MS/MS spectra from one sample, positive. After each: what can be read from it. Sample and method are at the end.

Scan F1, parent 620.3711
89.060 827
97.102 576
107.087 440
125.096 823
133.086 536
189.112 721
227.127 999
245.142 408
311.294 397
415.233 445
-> Fragments with one fitting formula: 97.102 C7H13+, 89.060 C4H9O2+. Often a marker: 89.060 (polyethylene glycol unit); isomers are possible. No formula scored well. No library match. RT = 4.7 min

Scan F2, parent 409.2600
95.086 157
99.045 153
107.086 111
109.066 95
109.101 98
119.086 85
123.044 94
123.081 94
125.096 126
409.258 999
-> Fragments with one fitting formula: 119.086 C9H11+, 109.101 C8H13+, 107.086 C8H11+, 99.045 C5H7O2+, 95.086 C7H11+. No formula scored well. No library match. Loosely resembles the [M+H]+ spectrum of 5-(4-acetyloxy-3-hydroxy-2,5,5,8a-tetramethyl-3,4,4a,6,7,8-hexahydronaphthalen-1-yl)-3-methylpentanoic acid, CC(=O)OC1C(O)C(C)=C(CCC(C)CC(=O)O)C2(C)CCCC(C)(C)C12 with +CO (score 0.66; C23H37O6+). RT = 4.6 min

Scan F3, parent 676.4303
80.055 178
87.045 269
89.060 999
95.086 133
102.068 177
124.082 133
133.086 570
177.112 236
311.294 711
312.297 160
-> Fragments with one fitting formula: 95.086 C7H11+, 89.060 C4H9O2+, 87.045 C4H7O2+. Often a marker: 89.060 (polyethylene glycol unit); isomers are possible. No formula scored well. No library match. RT = 5.1 min

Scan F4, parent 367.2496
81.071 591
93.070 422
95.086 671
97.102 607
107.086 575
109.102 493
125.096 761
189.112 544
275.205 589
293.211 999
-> Fragment formulas: 293.211 C18H29O3+, 97.102 C7H13+, 95.086 C7H11+. Tentative composition C21H35O5+. RT = 4.9 min

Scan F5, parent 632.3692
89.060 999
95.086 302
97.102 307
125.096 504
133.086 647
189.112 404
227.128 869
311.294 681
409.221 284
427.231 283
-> Fragments with one fitting formula: 97.102 C7H13+, 95.086 C7H11+, 89.060 C4H9O2+. Often a marker: 89.060 (polyethylene glycol unit); isomers are possible. Candidate ion formulas, none certain: C35H55NO7P+, score 0.22. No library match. RT = 4.9 min

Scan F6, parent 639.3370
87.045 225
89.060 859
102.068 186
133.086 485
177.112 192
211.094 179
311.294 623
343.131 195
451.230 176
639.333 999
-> Main product ions: 311.294 C20H39O2+, 211.094 C9H16NaO4+, 177.112 C8H17O4+, 133.086 C6H13O3+, 89.060 C4H9O2+, 87.045 C4H7O2+. Tentative composition C31H52NaO12+. RT = 5.0 min

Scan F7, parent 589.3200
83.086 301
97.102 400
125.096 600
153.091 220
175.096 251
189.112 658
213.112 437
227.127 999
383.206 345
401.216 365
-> Assigned ions: 401.216 C20H33O8+, 383.206 C20H31O7+, 227.127 C12H19O4+, 213.112 C11H17O4+, 189.112 C9H17O4+, 97.102 C7H13+. Tentative composition C29H49O12+. RT = 4.7 min

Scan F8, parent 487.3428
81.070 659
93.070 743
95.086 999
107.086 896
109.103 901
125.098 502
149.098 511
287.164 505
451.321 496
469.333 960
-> Losses from the precursor: H2O to 469.333, 2 H2O to 451.321. Main product ions: 469.333 C30H45O4+, 287.164 C18H23O3+, 107.086 C8H11+, 95.086 C7H11+, 93.070 C7H9+, 81.070 C6H9+. Ion C30H47O5+, likely [M+H]+ of C30H46O5; structure open. Class: Prenol lipids. RT = 4.9 min

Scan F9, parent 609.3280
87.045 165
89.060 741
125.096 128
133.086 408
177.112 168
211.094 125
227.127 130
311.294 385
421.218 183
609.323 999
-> Tentative composition C30H50NaO11+. RT = 5.1 min

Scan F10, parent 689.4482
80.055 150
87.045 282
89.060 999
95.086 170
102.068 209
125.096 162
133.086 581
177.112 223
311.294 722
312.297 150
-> Fragments with one fitting formula: 95.086 C7H11+, 89.060 C4H9O2+, 87.045 C4H7O2+. Often a marker: 89.060 (polyethylene glycol unit); isomers are possible. No formula scored well. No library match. RT = 5.1 min

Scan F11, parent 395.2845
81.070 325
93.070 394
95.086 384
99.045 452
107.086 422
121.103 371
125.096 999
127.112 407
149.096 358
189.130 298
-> Fragments with one fitting formula: 107.086 C8H11+, 99.045 C5H7O2+, 95.086 C7H11+, 93.070 C7H9+, 81.070 C6H9+. No formula scored well. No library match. RT = 4.6 min

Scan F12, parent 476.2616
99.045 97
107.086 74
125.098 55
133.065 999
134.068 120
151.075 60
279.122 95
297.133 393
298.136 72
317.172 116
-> Fragments with one fitting formula: 107.086 C8H11+, 99.045 C5H7O2+. No formula scored well. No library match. RT = 4.6 min

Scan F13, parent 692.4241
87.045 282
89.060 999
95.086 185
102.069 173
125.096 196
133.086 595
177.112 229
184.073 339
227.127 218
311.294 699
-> Fragments with one fitting formula: 95.086 C7H11+, 89.060 C4H9O2+, 87.045 C4H7O2+. Often a marker: 89.060 (polyethylene glycol unit); isomers are possible. No formula scored well. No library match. RT = 5.0 min

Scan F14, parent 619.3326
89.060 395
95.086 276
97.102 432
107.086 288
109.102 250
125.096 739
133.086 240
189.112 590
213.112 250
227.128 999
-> Tentative composition C30H51O13+. This scan alone may not settle the call. RT = 4.6 min

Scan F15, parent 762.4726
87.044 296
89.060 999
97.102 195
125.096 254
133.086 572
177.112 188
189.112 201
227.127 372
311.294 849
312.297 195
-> Fragments with one fitting formula: 97.102 C7H13+, 89.060 C4H9O2+, 87.044 C4H7O2+. Often a marker: 89.060 (polyethylene glycol unit); isomers are possible. No formula scored well. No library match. RT = 5.1 min

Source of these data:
Species named by the depositors: Homo sapiens
Mass spectrometer: Q Exactive
Preparation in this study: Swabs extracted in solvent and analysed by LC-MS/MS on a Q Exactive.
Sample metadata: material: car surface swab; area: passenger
Dataset: MS Group 3 through 3
